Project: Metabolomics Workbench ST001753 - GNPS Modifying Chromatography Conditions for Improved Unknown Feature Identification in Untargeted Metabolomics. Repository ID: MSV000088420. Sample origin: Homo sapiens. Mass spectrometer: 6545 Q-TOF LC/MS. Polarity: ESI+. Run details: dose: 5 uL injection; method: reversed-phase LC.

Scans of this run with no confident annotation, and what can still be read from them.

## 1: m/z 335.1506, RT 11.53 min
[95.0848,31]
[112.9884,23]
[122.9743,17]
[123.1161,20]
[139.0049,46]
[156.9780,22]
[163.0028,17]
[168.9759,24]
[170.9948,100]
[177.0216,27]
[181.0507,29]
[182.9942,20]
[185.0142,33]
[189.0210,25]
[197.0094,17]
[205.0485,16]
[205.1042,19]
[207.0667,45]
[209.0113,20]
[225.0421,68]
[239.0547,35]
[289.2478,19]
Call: Ion formula probably C18H23O6+. The call may need more than this one scan. Much of the strong signal is not assigned to this ion.

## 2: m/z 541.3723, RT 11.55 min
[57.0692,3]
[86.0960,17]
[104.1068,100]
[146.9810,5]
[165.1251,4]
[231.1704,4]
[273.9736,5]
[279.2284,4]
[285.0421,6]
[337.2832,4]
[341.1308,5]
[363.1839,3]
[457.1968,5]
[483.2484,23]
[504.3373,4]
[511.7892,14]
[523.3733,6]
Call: Low-mass fragments fit 104.1068 C5H14NO+, 86.0960 C5H12N+. Possible markers: 104.1068 (choline), 86.0960 (leucine or isoleucine immonium).

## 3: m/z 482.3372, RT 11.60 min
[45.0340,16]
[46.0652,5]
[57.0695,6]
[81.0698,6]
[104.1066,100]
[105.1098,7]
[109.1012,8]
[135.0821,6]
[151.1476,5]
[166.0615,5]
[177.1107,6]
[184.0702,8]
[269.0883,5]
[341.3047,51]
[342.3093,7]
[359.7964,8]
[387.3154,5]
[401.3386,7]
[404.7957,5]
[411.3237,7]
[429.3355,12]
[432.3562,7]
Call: Ranked ion formulas (unconfirmed): C29H44N3O3+ 0.08. Low-mass fragments fit 109.1012 C8H13+, 104.1066 C5H14NO+, 81.0698 C6H9+, 57.0695 C4H9+, 45.0340 C2H5O+. Possible markers: 104.1066 (choline).

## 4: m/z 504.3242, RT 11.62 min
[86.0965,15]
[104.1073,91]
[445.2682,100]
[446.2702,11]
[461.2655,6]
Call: Low-mass fragments fit 104.1073 C5H14NO+, 86.0965 C5H12N+. Possible markers: 104.1073 (choline), 86.0965 (leucine or isoleucine immonium).

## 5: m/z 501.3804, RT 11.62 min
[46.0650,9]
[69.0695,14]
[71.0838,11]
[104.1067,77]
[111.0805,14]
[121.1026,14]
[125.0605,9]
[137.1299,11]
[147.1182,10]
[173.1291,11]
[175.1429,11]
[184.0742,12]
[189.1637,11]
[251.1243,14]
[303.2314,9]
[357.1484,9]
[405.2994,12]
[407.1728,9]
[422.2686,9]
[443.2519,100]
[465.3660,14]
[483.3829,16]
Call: Low-mass fragments fit 125.0605 C7H9O2+, 104.1067 C5H14NO+, 69.0695 C5H9+, 46.0650 C2H8N+. Possible markers: 104.1067 (choline).

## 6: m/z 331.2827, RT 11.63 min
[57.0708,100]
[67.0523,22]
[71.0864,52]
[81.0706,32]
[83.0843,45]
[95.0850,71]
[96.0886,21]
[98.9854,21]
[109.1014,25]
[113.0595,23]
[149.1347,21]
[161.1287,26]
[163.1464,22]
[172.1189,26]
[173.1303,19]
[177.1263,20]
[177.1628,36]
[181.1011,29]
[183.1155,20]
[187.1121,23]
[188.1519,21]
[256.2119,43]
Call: Probably MG 16:0, C19H38O4, as [M+H]+.

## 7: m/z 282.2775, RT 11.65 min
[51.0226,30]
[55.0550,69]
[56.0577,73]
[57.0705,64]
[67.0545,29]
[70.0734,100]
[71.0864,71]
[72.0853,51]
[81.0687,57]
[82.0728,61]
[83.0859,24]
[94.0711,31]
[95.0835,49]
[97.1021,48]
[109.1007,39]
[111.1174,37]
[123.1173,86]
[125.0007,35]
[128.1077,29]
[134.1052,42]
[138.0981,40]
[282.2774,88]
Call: Low-mass fragments fit 123.1173 C9H15+, 109.1007 C8H13+, 83.0859 C6H11+, 71.0864 C5H11+, 67.0545 C5H7+, 57.0705 C4H9+, 55.0550 C4H7+, 51.0226 C4H3+.

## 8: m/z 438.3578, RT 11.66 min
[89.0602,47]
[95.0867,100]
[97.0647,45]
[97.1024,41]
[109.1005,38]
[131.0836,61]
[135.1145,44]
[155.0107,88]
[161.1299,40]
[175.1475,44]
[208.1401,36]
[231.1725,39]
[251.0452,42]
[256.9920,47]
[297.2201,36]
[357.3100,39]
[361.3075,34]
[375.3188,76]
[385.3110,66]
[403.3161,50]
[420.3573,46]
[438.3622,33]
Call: Ion formula probably C26H48NO4+. Much of the strong signal is not assigned to this ion.

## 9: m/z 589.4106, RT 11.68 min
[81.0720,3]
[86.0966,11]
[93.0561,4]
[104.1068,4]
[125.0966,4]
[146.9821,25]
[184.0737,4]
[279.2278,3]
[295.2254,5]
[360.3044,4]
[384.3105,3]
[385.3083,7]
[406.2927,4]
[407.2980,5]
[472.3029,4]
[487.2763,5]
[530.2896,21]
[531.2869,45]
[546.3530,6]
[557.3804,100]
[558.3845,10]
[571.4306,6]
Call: Mass differences fit CH4O to 557.3804. Low-mass fragments fit 86.0966 C5H12N+.

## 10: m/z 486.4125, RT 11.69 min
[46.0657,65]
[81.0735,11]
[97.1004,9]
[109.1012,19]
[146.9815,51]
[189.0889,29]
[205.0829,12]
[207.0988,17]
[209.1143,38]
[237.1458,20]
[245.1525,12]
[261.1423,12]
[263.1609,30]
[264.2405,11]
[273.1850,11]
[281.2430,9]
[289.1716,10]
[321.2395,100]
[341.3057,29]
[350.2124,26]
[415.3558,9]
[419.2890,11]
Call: Low-mass fragments fit 109.1012 C8H13+, 97.1004 C7H13+, 46.0657 C2H8N+.

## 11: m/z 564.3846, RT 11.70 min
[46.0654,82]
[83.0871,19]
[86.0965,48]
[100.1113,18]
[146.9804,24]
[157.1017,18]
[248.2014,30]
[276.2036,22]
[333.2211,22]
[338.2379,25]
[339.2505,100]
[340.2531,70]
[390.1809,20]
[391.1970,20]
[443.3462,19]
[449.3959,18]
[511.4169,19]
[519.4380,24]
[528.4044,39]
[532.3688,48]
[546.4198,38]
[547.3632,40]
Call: Mass differences fit HCl to 528.4044. Low-mass fragments fit 157.1017 C12H13+, 100.1113 C6H14N+, 86.0965 C5H12N+, 46.0654 C2H8N+. Possible markers: 86.0965 (leucine or isoleucine immonium).

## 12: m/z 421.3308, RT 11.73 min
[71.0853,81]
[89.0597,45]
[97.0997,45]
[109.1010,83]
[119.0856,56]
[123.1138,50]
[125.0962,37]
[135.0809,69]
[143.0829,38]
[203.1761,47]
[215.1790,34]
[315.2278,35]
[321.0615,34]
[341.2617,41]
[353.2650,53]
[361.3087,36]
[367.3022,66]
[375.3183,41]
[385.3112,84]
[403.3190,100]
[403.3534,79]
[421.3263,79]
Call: Ranked ion formulas (unconfirmed): C26H45O4+ 0.87. If C26H45O4+: assigned ions: 403.3190 C26H43O3+, 385.3112 C26H41O2+, 361.3087 C24H41O2+, 215.1790 C16H23+, 135.0809 C9H11O+, 125.0962 C8H13O+, 119.0856 C9H11+, 109.1010 C8H13+, 71.0853 C5H11+. Mass differences fit H2O to 403.3190, 2 H2O to 385.3112, C2H4O2 to 361.3087.

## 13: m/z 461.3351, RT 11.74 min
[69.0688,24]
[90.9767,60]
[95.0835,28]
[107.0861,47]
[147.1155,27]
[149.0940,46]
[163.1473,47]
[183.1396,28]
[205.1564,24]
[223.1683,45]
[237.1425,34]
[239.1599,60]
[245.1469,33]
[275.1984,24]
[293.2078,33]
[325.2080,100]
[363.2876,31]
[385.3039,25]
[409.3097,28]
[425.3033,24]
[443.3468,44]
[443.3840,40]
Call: Low-mass fragments fit 107.0861 C8H11+, 69.0688 C5H9+.

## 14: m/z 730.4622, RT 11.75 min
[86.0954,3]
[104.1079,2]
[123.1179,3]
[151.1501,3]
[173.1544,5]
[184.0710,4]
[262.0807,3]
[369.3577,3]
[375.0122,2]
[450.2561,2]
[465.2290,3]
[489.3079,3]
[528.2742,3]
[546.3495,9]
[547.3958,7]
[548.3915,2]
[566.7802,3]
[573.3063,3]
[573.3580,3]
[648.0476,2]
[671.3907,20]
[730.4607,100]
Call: Mass differences fit C3H9N to 671.3907. Low-mass fragments fit 173.1544 C10H21O2+, 123.1179 C9H15+, 104.1079 C5H14NO+, 86.0954 C5H12N+.

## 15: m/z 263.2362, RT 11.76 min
[41.0386,56] <C3H5+>
[57.0712,31]
[67.0549,61] <C5H7+ (C13H24O lost)>
[71.0863,67] <C5H11+ (C13H20O lost)>
[81.0695,100] <C6H9+ (C12H22O lost)>
[85.0654,20] <C5H9O+ (C13H22 lost)>
[93.0693,67] <C7H9+ (C11H22O lost)>
[109.0994,63]
[119.0820,7]
[121.1022,21] <C9H13+ (C9H18O lost)>
[129.8787,23]
[133.1019,55] <C10H13+ (C8H18O lost)>
[137.0913,50]
[151.1465,14]
[161.0680,32]
[172.8690,15]
[173.8755,31]
[175.1517,36]
[203.1738,16]
Call: Ion formula probably C18H31O+.

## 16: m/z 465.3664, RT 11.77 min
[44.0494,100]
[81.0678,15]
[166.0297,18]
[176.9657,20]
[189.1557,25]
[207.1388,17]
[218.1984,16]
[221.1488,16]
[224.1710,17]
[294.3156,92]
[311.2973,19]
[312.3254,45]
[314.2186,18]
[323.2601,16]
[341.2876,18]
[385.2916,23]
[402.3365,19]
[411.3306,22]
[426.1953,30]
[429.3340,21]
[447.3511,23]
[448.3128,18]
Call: Low-mass fragments fit 44.0494 C2H6N+.

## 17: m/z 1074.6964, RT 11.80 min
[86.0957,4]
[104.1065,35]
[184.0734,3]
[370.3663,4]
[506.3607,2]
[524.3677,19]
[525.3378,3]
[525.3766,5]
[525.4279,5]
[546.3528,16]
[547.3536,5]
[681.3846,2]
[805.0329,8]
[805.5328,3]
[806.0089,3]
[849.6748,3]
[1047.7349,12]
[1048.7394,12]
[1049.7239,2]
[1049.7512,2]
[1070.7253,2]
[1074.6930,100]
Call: Low-mass fragments fit 104.1065 C5H14NO+, 86.0957 C5H12N+. Possible markers: 104.1065 (choline).

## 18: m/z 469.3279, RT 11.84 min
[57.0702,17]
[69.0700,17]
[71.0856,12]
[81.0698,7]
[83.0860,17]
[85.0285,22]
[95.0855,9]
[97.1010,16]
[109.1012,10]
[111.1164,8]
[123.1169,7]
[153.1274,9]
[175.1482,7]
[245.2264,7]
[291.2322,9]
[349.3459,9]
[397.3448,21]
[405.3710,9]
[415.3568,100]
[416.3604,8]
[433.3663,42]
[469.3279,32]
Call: Ion formula probably C28H46NaO4+. Another ion of the same compound would help confirm this.

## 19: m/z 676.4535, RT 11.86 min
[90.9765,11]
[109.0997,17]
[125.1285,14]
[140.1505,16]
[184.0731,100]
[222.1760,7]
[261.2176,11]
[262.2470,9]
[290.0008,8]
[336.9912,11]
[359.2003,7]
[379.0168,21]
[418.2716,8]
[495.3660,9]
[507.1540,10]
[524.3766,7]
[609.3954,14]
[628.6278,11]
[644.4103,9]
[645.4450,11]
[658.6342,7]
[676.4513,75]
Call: Ion formula probably C35H67NO9P+.

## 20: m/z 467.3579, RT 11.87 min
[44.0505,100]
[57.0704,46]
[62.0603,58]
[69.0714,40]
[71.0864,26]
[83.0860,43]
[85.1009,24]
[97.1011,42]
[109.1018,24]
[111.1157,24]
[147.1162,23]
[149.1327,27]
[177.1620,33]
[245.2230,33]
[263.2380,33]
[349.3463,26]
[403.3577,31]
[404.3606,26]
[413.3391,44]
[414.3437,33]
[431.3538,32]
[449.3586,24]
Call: Low-mass fragments fit 149.1327 C11H17+, 147.1162 C11H15+, 111.1157 C8H15+, 109.1018 C8H13+, 97.1011 C7H13+, 85.1009 C6H13+, 83.0860 C6H11+, 71.0864 C5H11+, 62.0603 C2H8NO+, 57.0704 C4H9+, 44.0505 C2H6N+.

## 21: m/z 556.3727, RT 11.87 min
[86.0959,5] <C5H12N+>
[88.1123,27] <C5H14N+>
[90.9770,7]
[95.0874,3]
[97.1019,4] <C7H13+>
[104.1069,48] <C5H14NO+>
[119.0862,4] <C9H11+>
[129.0539,5] <C6H9O3+>
[223.1691,5] <C14H23O2+>
[277.1371,19]
[279.2295,4]
[289.2446,3]
[295.2044,3]
[357.2813,4]
[497.2997,65] <C25H47NaO6P+ (C3H9N lost)>
[498.3040,9]
[503.4105,6]
[513.3505,4]
[514.4167,3]
[521.4120,4]
[539.4417,3]
[556.3731,100] <C28H56NNaO6P+ (precursor)>
Call: Probably LPC O-20:2, C28H56NO6P, as [M+Na]+.

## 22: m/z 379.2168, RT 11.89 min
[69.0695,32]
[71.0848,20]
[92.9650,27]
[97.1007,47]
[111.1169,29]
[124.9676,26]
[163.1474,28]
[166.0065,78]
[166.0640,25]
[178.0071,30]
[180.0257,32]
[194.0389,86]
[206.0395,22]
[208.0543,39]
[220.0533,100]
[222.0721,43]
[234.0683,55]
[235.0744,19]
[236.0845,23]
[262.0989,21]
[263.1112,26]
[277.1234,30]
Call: Low-mass fragments fit 163.1474 C12H19+, 111.1169 C8H15+, 97.1007 C7H13+, 71.0848 C5H11+, 69.0695 C5H9+.
